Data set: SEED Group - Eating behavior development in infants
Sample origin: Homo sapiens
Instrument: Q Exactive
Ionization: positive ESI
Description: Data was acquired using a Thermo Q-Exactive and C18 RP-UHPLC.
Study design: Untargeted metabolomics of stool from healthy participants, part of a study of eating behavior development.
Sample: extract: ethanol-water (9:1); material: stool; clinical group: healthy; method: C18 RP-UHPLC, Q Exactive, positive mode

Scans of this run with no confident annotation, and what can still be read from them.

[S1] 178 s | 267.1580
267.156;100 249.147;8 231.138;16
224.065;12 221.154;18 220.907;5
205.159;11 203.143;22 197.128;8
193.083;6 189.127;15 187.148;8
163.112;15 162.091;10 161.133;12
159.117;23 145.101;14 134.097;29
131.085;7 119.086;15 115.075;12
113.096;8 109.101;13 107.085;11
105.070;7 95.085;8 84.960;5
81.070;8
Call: Precursor loses H2O to 249.147, 2 H2O to 231.138, CH2O2 to 221.154, CH2O2 + H2O to 203.143. By mass alone: 163.112 C11H15O+, 161.133 C12H17+, 159.117 C12H15+, 145.101 C11H13+, 134.097 C9H12N+, 131.085 C10H11+, 119.086 C9H11+, 115.075 C6H11O2+, 113.096 C7H13O+, 109.101 C8H13+, 107.085 C8H11+, 105.070 C8H9+, 95.085 C7H11+, 81.070 C6H9+.

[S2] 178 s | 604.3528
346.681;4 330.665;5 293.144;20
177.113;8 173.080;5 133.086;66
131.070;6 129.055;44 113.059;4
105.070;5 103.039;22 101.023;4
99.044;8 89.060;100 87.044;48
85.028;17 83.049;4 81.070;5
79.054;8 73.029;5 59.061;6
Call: Likely formula C26H50O14 ([M+NH4]+, ion C26H54NO14+). (p = 0.82).
Peak formulas, by exact mass: 73.029 = C3H5O2+; 79.054 = C6H7+; 81.070 = C6H9+; 83.049 = C5H7O+; 85.028 = C4H5O2+; 87.044 = C4H7O2+; 89.060 = C4H9O2+; 99.044 = C5H7O2+; 101.023 = C4H5O3+; 103.039 = C4H7O3+; 105.070 = C8H9+; 113.059 = C6H9O2+; 129.055 = C6H9O3+; 131.070 = C6H11O3+; 173.080 = C8H13O4+; 177.113 = C8H17O4+

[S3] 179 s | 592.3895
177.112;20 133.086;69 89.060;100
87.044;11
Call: Likely formula C26H54O13 ([M+NH4]+, ion C26H58NO13+). (p = 0.77).
Possible structures for C26H54O13 [M+NH4]+ (probability): CCOCCOCCOCCOCCOCCOCCOCCOCCOCCOCCOCCOCCO, p=0.43; OCCOCCOCCOCCOCCOCCCCOCCOCCOCCOCCOCCOCCO, p=0.05; something else, p=0.52
Peak formulas, by exact mass: 87.044 = C4H7O2+; 89.060 = C4H9O2+; 177.112 = C8H17O4+

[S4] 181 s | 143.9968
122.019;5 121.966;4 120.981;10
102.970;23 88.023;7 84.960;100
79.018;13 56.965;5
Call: Reads as inorganic or metal-containing ion. (p = 0.80)

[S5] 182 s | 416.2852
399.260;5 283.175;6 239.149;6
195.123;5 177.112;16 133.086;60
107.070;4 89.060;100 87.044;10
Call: Likely formula C18H38O9 ([M+NH4]+, ion C18H42NO9+). (p = 0.81).
Possible structures for C18H38O9 [M+NH4]+ (probability): 3,6,9,12,15,18,21,24-octaoxahexacosan-1-ol, CCOCCOCCOCCOCCOCCOCCOCCOCCO, p=0.41; something else, p=0.59
Peak formulas, by exact mass: 87.044 = C4H7O2+; 89.060 = C4H9O2+; 107.070 = C4H11O3+; 177.112 = C8H17O4+; 195.123 = C8H19O5+; 239.149 = C10H23O6+; 283.175 = C12H27O7+; 399.260 = C18H39O9+ (loss of NH3)

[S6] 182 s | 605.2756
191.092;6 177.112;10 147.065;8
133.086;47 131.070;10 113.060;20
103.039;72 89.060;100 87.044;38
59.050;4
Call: Formula candidates: C35H41O9+ (90% of fragment height). By mass alone: 147.065 C6H11O4+, 131.070 C6H11O3+, 113.060 C6H9O2+, 103.039 C4H7O3+, 89.060 C4H9O2+, 87.044 C4H7O2+.

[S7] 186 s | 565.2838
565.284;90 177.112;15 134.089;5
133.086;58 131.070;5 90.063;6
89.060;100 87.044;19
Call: Likely formula C24H46O13 ([M+Na]+, ion C24H46NaO13+). Another ion of the same compound would help confirm this. (p = 0.71).
Peak formulas, by exact mass: 87.044 = C4H7O2+; 89.060 = C4H9O2+; 131.070 = C6H11O3+; 177.112 = C8H17O4+; 565.284 = C24H46NaO13+ precursor

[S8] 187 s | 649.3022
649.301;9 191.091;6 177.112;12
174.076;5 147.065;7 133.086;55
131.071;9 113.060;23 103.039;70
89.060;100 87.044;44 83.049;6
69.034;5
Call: Formula candidates: C25H49N2O17+ (98% of fragment height). By mass alone: 131.071 C6H11O3+, 113.060 C6H9O2+, 103.039 C4H7O3+, 89.060 C4H9O2+, 87.044 C4H7O2+, 83.049 C5H7O+.

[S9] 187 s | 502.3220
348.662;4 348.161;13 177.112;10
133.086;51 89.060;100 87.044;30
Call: Composition C22H48NO11+; not identified further. (p = 0.94).
Possible structures (probability): NCCOCCOCCOCCOCCOCCOCCOCCOCCOCCOCCO as [M+H]+, p=0.24; C=COCCOCCOCCOCCOCCOCCOCCOCCOCCOCCO as [M+NH4]+, p=0.16; CC(C)(C)OC(=O)COCCOCCOCCOCCOCCOCCOCCOCCO as [M+NH4]+, p=0.04; CCOCCOCCOCCOCCOCCOCCOCCOCCOCCOC(C)=O as [M+NH4]+, p=0.04; CCOCCOCCOCCOCCOCCOCCOCCOCCOCCC(=O)OC as [M+NH4]+, p=0.03; something else, p=0.49
Peak formulas, by exact mass: 87.044 = C4H7O2+; 89.060 = C4H9O2+; 177.112 = C8H17O4+

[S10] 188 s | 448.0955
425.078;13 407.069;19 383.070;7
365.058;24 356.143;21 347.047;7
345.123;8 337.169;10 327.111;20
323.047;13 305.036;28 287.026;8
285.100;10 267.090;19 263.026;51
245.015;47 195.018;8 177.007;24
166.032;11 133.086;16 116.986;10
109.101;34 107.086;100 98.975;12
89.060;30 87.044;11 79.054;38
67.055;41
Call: Precursor loses C8H13NO5 to 245.015. By mass alone: 109.101 C8H13+, 107.086 C8H11+, 89.060 C4H9O2+, 87.044 C4H7O2+, 79.054 C6H7+, 67.055 C5H7+.

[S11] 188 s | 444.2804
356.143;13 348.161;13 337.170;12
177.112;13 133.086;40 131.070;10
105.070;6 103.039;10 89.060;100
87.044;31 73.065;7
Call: Likely formula C19H38O10 ([M+NH4]+, ion C19H42NO10+). (p = 0.86).
Possible structures for C19H38O10 [M+NH4]+ (probability): COCCOCCOCCOCCOCCOCCOCCOCCC(=O)OC, p=0.14; OCCOCCOCCOCCOCCOCCOCCOCCOCC1CO1, p=0.05; something else, p=0.81
Peak formulas, by exact mass: 73.065 = C4H9O+; 87.044 = C4H7O2+; 89.060 = C4H9O2+; 103.039 = C4H7O3+; 105.070 = C8H9+; 131.070 = C6H11O3+; 177.112 = C8H17O4+

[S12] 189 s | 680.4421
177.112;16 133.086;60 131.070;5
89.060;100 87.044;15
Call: Likely formula C30H62O15 ([M+NH4]+, ion C30H66NO15+). (p = 0.87).
Possible structures for C30H62O15 [M+NH4]+ (probability): CCOCCOCCOCCOCCOCCOCCOCCOCCOCCOCCOCCOCCOCCOCCO, p=0.43; OCCOCCOCCOCCOCCOCCOCCCCOCCOCCOCCOCCOCCOCCOCCO, p=0.17; something else, p=0.40
Peak formulas, by exact mass: 87.044 = C4H7O2+; 89.060 = C4H9O2+; 131.070 = C6H11O3+; 177.112 = C8H17O4+

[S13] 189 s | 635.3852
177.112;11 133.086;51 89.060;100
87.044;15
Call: [M+H]+ of C28H58O15, probably HO-PEG14-OH, OCCOCCOCCOCCOCCOCCOCCOCCOCCOCCOCCOCCOCCOCCO. Class: Organooxygen compounds. (p = 0.83).
Possible structures for C28H58O15 [M+H]+ (probability): HO-PEG14-OH, OCCOCCOCCOCCOCCOCCOCCOCCOCCOCCOCCOCCOCCOCCO, p=0.83; something else, p=0.17
Peak formulas, by exact mass: 87.044 = C4H7O2+; 89.060 = C4H9O2+ (piece *CCOCCO); 177.112 = C8H17O4+ (piece *CCOCCOCCOCCO)

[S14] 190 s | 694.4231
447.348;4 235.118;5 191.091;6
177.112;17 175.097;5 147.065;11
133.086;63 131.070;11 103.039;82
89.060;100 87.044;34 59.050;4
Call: Likely formula C30H60O16 ([M+NH4]+, ion C30H64NO16+). (p = 0.78).
Peak formulas, by exact mass: 59.050 = C3H7O+; 87.044 = C4H7O2+; 89.060 = C4H9O2+; 103.039 = C4H7O3+; 131.070 = C6H11O3+; 147.065 = C6H11O4+; 175.097 = C8H15O4+; 177.112 = C8H17O4+; 191.091 = C8H15O5+; 235.118 = C10H19O6+

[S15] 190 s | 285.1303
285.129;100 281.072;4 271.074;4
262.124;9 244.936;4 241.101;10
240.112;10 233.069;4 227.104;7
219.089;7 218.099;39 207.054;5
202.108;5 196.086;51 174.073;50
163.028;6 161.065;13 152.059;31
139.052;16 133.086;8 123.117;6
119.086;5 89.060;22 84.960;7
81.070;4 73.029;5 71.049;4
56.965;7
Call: By mass alone: 123.117 C9H15+, 119.086 C9H11+, 89.060 C4H9O2+, 81.070 C6H9+, 73.029 C3H5O2+, 71.049 C4H7O+.

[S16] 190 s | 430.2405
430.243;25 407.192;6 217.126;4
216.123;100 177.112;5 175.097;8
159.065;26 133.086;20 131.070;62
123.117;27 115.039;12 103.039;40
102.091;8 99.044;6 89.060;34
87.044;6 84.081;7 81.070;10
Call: Ion formula probably C21H36NO8+. (p = 0.61).
Possible structures for C21H35NO8 [M+H]+ (probability): COC(=O)CCC(=O)OCCN1C(C)(C)CC(OC(=O)CCC(=O)OC)CC1(C)C, p=0.24; CC1(C)CC(OC(=O)CCCC(=O)O)CC(C)(C)N1CCOC(=O)CCCC(=O)O (in silico), p=0.09; something else, p=0.67
Peak formulas, by exact mass: 81.070 = C6H9+; 84.081 = C5H10N+; 87.044 = C4H7O2+; 89.060 = C4H9O2+; 99.044 = C5H7O2+; 102.091 = C5H12NO+; 103.039 = C4H7O3+; 115.039 = C5H7O3+; 123.117 = C9H15+; 131.070 = C6H11O3+; 159.065 = C7H11O4+; 175.097 = C8H15O4+; 177.112 = C8H17O4+; 216.123 = C10H18NO4+; 430.243 = C21H36NO8+ precursor

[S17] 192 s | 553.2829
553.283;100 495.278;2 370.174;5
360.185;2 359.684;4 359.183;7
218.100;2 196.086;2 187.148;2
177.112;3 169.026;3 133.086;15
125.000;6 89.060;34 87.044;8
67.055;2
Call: Ion formula probably C23H46NaO13+. Another ion of the same compound would help confirm this. (p = 0.64).
Peak formulas, by exact mass: 67.055 = C5H7+; 87.044 = C4H7O2+; 89.060 = C4H9O2+; 177.112 = C8H17O4+; 187.148 = C14H19+; 495.278 = C21H44NaO11+ (loss of C2H2O2); 553.283 = C23H46NaO13+ precursor

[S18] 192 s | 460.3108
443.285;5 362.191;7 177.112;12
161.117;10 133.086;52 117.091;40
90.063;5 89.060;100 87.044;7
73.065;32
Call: [M+NH4]+ of C20H42O10, probably PEG-10EO, CCOCCOCCOCCOCCOCCOCCOCCOCCOCCO. (p = 0.74).
Possible structures for C20H42O10 [M+NH4]+ (probability): PEG-10EO, CCOCCOCCOCCOCCOCCOCCOCCOCCOCCO, p=0.74; something else, p=0.26
Peak formulas, by exact mass: 73.065 = C4H9O+ (piece *CCOCC); 87.044 = C4H7O2+; 89.060 = C4H9O2+; 117.091 = C6H13O2+ (piece *CCOCCOCC); 161.117 = C8H17O3+ (piece *CCOCCOCCOCC); 177.112 = C8H17O4+; 443.285 = C20H43O10+ (loss of NH3)

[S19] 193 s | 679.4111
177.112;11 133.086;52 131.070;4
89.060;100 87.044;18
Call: [M+H]+ of C30H62O16, probably HO-PEG15-OH, OCCOCCOCCOCCOCCOCCOCCOCCOCCOCCOCCOCCOCCOCCOCCO. Class: Organooxygen compounds. (p = 0.86).
Possible structures for C30H62O16 [M+H]+ (probability): HO-PEG15-OH, OCCOCCOCCOCCOCCOCCOCCOCCOCCOCCOCCOCCOCCOCCOCCO, p=0.86; something else, p=0.14
Peak formulas, by exact mass: 87.044 = C4H7O2+; 89.060 = C4H9O2+ (piece *CCOCCO); 131.070 = C6H11O3+; 177.112 = C8H17O4+ (piece *CCOCCOCCOCCO)
